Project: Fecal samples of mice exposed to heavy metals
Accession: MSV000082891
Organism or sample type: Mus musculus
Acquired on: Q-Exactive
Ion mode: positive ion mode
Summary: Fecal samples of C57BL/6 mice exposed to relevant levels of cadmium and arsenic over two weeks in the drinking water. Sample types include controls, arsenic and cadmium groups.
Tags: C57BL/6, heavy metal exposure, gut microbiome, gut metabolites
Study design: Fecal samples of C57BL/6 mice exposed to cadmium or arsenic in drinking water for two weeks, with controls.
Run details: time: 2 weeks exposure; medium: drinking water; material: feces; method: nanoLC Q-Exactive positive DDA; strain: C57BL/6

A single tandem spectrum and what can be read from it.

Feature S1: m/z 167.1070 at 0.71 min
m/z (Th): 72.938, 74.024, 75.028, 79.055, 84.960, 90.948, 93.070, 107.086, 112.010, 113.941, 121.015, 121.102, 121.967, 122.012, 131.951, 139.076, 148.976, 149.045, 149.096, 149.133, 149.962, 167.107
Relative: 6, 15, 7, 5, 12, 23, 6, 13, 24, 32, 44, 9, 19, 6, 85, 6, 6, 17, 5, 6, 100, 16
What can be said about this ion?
C10H15O2+; most likely C10H14O2 as [M+H]+. No structure assigned. Some main peaks are unassigned, so the spectrum may be mixed.
